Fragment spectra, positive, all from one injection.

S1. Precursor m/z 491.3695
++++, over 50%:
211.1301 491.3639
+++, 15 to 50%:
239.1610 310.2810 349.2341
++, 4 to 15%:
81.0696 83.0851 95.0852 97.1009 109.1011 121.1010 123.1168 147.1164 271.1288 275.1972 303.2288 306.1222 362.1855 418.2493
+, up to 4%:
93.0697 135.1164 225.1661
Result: Low-mass fragments fit 147.1164 C11H15+, 135.1164 C10H15+, 123.1168 C9H15+, 121.1010 C9H13+, 109.1011 C8H13+, 97.1009 C7H13+, 95.0852 C7H11+, 93.0697 C7H9+, 83.0851 C6H11+, 81.0696 C6H9+. tR 6.8 min.

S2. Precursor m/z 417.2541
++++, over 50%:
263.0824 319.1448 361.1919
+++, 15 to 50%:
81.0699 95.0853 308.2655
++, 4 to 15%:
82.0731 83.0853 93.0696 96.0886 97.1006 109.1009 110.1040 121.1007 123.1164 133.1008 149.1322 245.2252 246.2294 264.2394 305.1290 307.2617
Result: C25H38O3P+; most likely C25H37O3P as [M+H]+. No structure assigned. Class: Benzene and substituted derivatives. A better scan would help confirm this. Confidence 0.81. tR 6.8 min.
Annotated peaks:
- 81.0699: C6H9+
- 83.0853: C6H11+
- 93.0696: C7H9+
- 95.0853: C7H11+
- 97.1006: C7H13+
- 109.1009: C8H13+
- 121.1007: C9H13+
- 123.1164: C9H15+
- 133.1008: C10H13+
- 149.1322: C11H17+
- 245.2252: C18H29+
- 263.0824: C14H16O3P+
- 305.1290: C17H22O3P+
- 319.1448: C18H24O3P+
- 361.1919: C21H30O3P+
Structure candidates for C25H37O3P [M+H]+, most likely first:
- 6% CC(C)(C)c1ccc(OP(C)(=O)Oc2ccc(C(C)(C)C)cc2C(C)(C)C)cc1 (in silico)
- 4% Cc1ccc(OP(O)Oc2ccc(C(C)(C)C)cc2C(C)(C)C)c(C(C)(C)C)c1
- 3% Cc1cc(C(C)(C)C)ccc1OP(O)Oc1ccc(C(C)(C)C)cc1C(C)(C)C
- 87% not listed

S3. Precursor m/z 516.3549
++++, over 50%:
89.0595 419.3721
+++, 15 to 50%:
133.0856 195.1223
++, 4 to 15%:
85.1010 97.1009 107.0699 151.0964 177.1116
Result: [M+NH4]+ of C24H50O8S; a weak lead is CCCCCCCCCCCCCCCCOCCOCCOCCOCCOS(=O)(=O)O or something close to it. Confidence 0.66. tR 7.2 min.
Annotated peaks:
- 85.1010: C6H13+
- 89.0595: C4H9O2+
- 97.1009: C7H13+
- 107.0699: C4H11O3+
- 133.0856: C6H13O3+
- 151.0964: C6H15O4+
- 177.1116: C8H17O4+
- 195.1223: C8H19O5+
- 419.3721: C24H51O5+
Structure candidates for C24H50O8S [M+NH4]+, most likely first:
- 66% CCCCCCCCCCCCCCCCOCCOCCOCCOCCOS(=O)(=O)O
- 34% not listed

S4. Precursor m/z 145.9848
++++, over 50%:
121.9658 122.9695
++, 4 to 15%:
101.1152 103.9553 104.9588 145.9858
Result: Likely inorganic or metal-containing ion. Confidence 0.80. tR 7.4 min.

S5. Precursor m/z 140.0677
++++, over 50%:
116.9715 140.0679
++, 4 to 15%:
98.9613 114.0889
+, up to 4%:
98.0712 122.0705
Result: Likely inorganic or metal-containing ion. A better scan would help confirm this. Confidence 0.78. tR 7.2 min.

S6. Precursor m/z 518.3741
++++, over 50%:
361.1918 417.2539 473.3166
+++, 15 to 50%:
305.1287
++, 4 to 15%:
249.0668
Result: Neutral losses: C2H7N to 473.3166. Ranked ion formulas (unconfirmed): C31H53NO3P+ 0.31. tR 7.3 min.

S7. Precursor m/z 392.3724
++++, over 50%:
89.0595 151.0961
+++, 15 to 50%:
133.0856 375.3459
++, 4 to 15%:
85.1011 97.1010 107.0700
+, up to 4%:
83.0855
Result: Likely 2-[2-(2-hexadecoxyethoxy)ethoxy]ethanol, CCCCCCCCCCCCCCCCOCCOCCOCCO or a close isomer (C22H46O4, [M+NH4]+). Class: Organooxygen compounds. Confidence 0.71. tR 7.1 min.
Annotated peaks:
- 85.1011: C6H13+
- 97.1010: C7H13+
- 107.0700: C4H11O3+
- 151.0961: C6H15O4+
- 375.3459: C22H47O4+
Structure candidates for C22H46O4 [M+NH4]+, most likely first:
- 71% 2-[2-(2-hexadecoxyethoxy)ethoxy]ethanol, CCCCCCCCCCCCCCCCOCCOCCOCCO
- 29% not listed

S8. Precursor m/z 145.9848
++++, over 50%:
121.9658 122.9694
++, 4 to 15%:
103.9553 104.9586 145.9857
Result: Likely inorganic or metal-containing ion. Confidence 0.80. tR 7.0 min.

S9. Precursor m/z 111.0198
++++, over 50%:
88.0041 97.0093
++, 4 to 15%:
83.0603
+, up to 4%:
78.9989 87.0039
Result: Tentative composition C2H8O3P+. A better scan would help confirm this. tR 7.5 min.

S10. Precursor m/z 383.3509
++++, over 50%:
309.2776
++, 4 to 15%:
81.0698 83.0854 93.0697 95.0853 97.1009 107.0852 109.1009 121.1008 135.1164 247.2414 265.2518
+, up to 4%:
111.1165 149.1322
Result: [M+H]+ of C24H46O3; a weak lead is 2-butoxyethyl (Z)-octadec-9-enoate, CCCCCCCCC=CCCCCCCCC(=O)OCCOCCCC or something close to it. Class: Fatty Acyls. Confidence 0.64. tR 7.1 min.
Annotated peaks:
- 81.0698: C6H9+
- 83.0854: C6H11+
- 93.0697: C7H9+
- 95.0853: C7H11+
- 97.1009: C7H13+
- 107.0852: C8H11+
- 109.1009: C8H13+
- 121.1008: C9H13+
- 135.1164: C10H15+
- 265.2518: C18H33O+
- 309.2776: C20H37O2+
Structure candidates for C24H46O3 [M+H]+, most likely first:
- 64% 2-butoxyethyl (Z)-octadec-9-enoate, CCCCCCCCC=CCCCCCCCC(=O)OCCOCCCC
- 36% not listed

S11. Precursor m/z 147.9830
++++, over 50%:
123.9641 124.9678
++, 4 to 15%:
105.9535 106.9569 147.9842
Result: Likely inorganic or metal-containing ion. Confidence 0.80. tR 7.0 min.

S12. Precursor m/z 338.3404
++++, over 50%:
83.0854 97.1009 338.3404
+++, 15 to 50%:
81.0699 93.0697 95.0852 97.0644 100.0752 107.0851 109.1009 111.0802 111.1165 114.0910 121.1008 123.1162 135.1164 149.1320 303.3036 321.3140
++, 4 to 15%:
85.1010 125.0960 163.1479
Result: C22H44NO+; most likely C22H43NO as [M+H]+. No structure assigned. Class: Fatty Acyls. Confidence 0.98. tR 7.3 min.
Annotated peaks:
- 81.0699: C6H9+
- 83.0854: C6H11+
- 85.1010: C6H13+
- 93.0697: C7H9+
- 95.0852: C7H11+
- 97.0644: C6H9O+
- 97.1009: C7H13+
- 100.0752: C5H10NO+
- 107.0851: C8H11+
- 109.1009: C8H13+
- 111.0802: C7H11O+
- 111.1165: C8H15+
- 114.0910: C6H12NO+
- 121.1008: C9H13+
- 123.1162: C9H15+
- 125.0960: C8H13O+
- 135.1164: C10H15+
- 149.1320: C11H17+
- 163.1479: C12H19+
- 303.3036: C22H39+
- 321.3140: C22H41O+
- 338.3404: C22H44NO+ (precursor)

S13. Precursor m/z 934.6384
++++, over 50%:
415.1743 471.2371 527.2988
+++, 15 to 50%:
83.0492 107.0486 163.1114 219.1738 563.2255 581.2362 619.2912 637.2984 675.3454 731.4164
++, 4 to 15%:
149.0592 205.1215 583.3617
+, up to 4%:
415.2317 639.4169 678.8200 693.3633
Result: Likely CC(C)(C)c1cc(CCC(=O)OCC(CO)(COC(=O)CCc2cc(C(C)(C)C)c(O)c(C(C)(C)C)c2)COC(=O)CCc2cc(C(C)(C)C)c(O)c(C(C)(C)C)c2)cc(C(C)(C)C)c1O (C56H84O10, [M+NH4]+). Confidence 0.74. tR 7.5 min.
Annotated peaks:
- 83.0492: C5H7O+
- 107.0486: C7H7O+ hydroxybenzyl
- 149.0592: C9H9O2+
- 163.1114: C11H15O+
- 205.1215: C13H17O2+
- 219.1738: C15H23O+ from *Cc1cc(C(C)(C)C)c(O)c(C(C)(C)C)c1
- 415.1743: C23H27O7+
- 471.2371: C27H35O7+
- 527.2988: C31H43O7+
- 581.2362: C32H37O10+
- 583.3617: C35H51O7+
- 637.2984: C36H45O10+
Structure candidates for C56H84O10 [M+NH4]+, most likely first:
- 74% CC(C)(C)c1cc(CCC(=O)OCC(CO)(COC(=O)CCc2cc(C(C)(C)C)c(O)c(C(C)(C)C)c2)COC(=O)CCc2cc(C(C)(C)C)c(O)c(C(C)(C)C)c2)cc(C(C)(C)C)c1O
- 26% not listed

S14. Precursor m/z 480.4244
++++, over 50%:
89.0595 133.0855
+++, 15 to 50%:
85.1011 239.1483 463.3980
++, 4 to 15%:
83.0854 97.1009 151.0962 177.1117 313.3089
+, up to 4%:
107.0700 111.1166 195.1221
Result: [M+NH4]+ of C26H54O6; a weak lead is 2-[2-[2-[2-(2-hexadecoxyethoxy)ethoxy]ethoxy]ethoxy]ethanol, CCCCCCCCCCCCCCCCOCCOCCOCCOCCOCCO or something close to it. Confidence 0.56. tR 7.0 min.
Annotated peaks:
- 83.0854: C6H11+
- 85.1011: C6H13+
- 97.1009: C7H13+
- 151.0962: C6H15O4+
- 239.1483: C10H23O6+
- 463.3980: C26H55O6+
Structure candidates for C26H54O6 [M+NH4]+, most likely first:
- 56% 2-[2-[2-[2-(2-hexadecoxyethoxy)ethoxy]ethoxy]ethoxy]ethanol, CCCCCCCCCCCCCCCCOCCOCCOCCOCCOCCO
- 44% not listed

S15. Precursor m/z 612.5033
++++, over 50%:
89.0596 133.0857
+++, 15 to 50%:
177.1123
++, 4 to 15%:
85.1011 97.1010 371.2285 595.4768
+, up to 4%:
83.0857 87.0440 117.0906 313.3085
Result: [M+NH4]+ of C32H66O9; a weak lead is CCCCCCCCCCCCCCCCOCCOCCOCCOCCOCCOCCOCCOCCO or something close to it. Class: Organooxygen compounds. Confidence 0.54. tR 7.0 min.
Annotated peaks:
- 85.1011: C6H13+
- 97.1010: C7H13+
- 595.4768: C32H67O9+
Structure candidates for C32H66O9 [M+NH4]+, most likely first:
- 54% CCCCCCCCCCCCCCCCOCCOCCOCCOCCOCCOCCOCCOCCO
- 46% not listed

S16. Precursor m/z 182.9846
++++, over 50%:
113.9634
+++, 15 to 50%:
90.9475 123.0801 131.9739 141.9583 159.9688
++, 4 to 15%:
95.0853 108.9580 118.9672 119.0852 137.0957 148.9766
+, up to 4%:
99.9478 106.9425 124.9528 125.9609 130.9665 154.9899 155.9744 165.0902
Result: Likely inorganic or metal-containing ion. Confidence 0.80. tR 6.9 min.

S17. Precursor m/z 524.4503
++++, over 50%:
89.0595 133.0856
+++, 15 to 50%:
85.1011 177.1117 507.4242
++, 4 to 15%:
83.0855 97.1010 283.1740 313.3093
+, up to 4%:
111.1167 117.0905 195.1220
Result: [M+NH4]+ of C28H58O7; a weak lead is CCCCCCCCCCCCCCCCOCCOCCOCCOCCOCCOCCO or something close to it. Class: Organooxygen compounds. Confidence 0.57. tR 7.0 min.
Annotated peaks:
- 83.0855: C6H11+
- 85.1011: C6H13+
- 97.1010: C7H13+
- 283.1740: C12H27O7+
- 507.4242: C28H59O7+
Structure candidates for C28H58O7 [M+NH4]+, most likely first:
- 57% CCCCCCCCCCCCCCCCOCCOCCOCCOCCOCCOCCO
- 43% not listed

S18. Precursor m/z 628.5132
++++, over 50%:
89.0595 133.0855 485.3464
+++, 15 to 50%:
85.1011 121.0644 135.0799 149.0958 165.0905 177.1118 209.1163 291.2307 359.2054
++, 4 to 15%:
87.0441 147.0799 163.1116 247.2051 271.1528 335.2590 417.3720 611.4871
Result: [M+NH4]+ of C36H66O7; a weak lead is CCCCCCCCCCCCCCCCCCc1ccc(OCCOCCOCCOCCOCCOCCO)cc1 or something close to it. Confidence 0.51. tR 7.5 min.
Annotated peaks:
- 85.1011: C6H13+
- 87.0441: C4H7O2+
- 121.0644: C8H9O+
- 135.0799: C9H11O+
- 147.0799: C10H11O+
- 149.0958: C10H13O+
- 163.1116: C11H15O+
- 165.0905: C10H13O2+
- 209.1163: C12H17O3+
- 247.2051: C17H27O+
- 271.1528: C14H23O5+
- 291.2307: C19H31O2+
- 359.2054: C18H31O7+
- 485.3464: C27H49O7+
- 611.4871: C36H67O7+
Structure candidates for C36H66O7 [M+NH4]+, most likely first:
- 32% CCCCCCCCCCCCCCCCCCc1ccc(OCCOCCOCCOCCOCCOCCO)cc1
- 68% not listed

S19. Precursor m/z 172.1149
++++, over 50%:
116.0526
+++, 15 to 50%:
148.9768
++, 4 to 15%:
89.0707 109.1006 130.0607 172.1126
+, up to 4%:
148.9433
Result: C9H18NS+; most likely C9H17NS as [M+H]+. No structure assigned. Confidence 0.73. tR 6.8 min.
Annotated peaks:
- 109.1006: C8H13+
- 116.0526: C5H10NS+
Structure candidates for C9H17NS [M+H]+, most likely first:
- 9% CC1=NC(CC(C)C)SC1C
- 3% CCC(C)CCCCN=C=S (in silico)
- 88% not listed

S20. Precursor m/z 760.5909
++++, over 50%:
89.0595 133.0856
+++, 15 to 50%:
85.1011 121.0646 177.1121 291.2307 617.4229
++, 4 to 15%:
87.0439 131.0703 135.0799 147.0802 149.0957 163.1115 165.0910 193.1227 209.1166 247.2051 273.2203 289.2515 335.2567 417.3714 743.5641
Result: C42H82NO10+; most likely C42H78O10 as [M+NH4]+. No structure assigned. Class: Phenol ethers. Confidence 0.92. tR 7.5 min.
Annotated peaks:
- 85.1011: C6H13+
- 87.0439: C4H7O2+
- 121.0646: C8H9O+
- 131.0703: C6H11O3+
- 135.0799: C9H11O+
- 147.0802: C10H11O+
- 149.0957: C10H13O+
- 163.1115: C11H15O+
- 165.0910: C10H13O2+
- 193.1227: C12H17O2+
- 209.1166: C12H17O3+
- 247.2051: C17H27O+
- 273.2203: C19H29O+
- 289.2515: C20H33O+
- 291.2307: C19H31O2+
- 335.2567: C21H35O3+
- 417.3714: C28H49O2+
- 617.4229: C33H61O10+
- 743.5641: C42H79O10+
Structure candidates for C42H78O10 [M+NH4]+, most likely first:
- 12% CCCCCCCCCCCCCCCCCCc1ccc(OCCOCCOCCOCCOCCOCCOCCOCCOCCO)cc1
- 7% CCCCCCCCCc1cccc(CCCCCCCCC)c1OCCOCCOCCOCCOCCOCCOCCOCCOCCO
- 6% CCCCCCCCCc1ccc(OCCOCCOCCOCCOCCOCCOCCOCCOCCO)c(CCCCCCCCC)c1
- 75% not listed

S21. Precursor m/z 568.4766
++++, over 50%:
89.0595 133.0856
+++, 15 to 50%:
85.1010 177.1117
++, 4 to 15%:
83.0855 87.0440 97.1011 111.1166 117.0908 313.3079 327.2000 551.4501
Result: [M+NH4]+ of C30H62O8; a weak lead is CCCCCCCCCCCCCCCCOCCOCCOCCOCCOCCOCCOCCO or something close to it. Class: Organooxygen compounds. Confidence 0.70. tR 7.0 min.
Annotated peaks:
- 83.0855: C6H11+
- 85.1010: C6H13+
- 87.0440: C4H7O2+
- 97.1011: C7H13+
- 111.1166: C8H15+
- 117.0908: C6H13O2+
- 327.2000: C14H31O8+
- 551.4501: C30H63O8+
Structure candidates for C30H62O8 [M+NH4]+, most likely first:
- 70% CCCCCCCCCCCCCCCCOCCOCCOCCOCCOCCOCCOCCO
- 30% not listed

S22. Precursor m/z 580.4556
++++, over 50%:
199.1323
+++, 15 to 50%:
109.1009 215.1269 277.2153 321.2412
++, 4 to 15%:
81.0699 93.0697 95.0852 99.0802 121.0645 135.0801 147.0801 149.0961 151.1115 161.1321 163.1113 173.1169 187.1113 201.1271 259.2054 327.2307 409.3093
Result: Ranked ion formulas (unconfirmed): C34H62NO6+ 0.84. If right, neutral C34H58O6, [M+NH4]+. Under C34H62NO6+: assigned ions: 321.2412 C20H33O3+, 277.2153 C18H29O2+, 259.2054 C18H27O+, 215.1269 C11H19O4+, 201.1271 C14H17O+, 199.1323 C11H19O3+, 187.1113 C13H15O+, 173.1169 C9H17O3+, 163.1113 C11H15O+, 161.1321 C12H17+, 151.1115 C10H15O+, 149.0961 C10H13O+, 147.0801 C10H11O+, 135.0801 C9H11O+, 121.0645 C8H9O+, 109.1009 C8H13+, 99.0802 C6H11O+, 95.0852 C7H11+, 93.0697 C7H9+, 81.0699 C6H9+. tR 6.9 min.

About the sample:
Organism or sample type: Homo sapiens
Instrument: Q Exactive
Clinical group: no disease reported
Method: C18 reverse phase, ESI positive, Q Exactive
Material: tooth powder
Extract: methanol-water (1:1)
Title: phase2 1000 teeth
Accession: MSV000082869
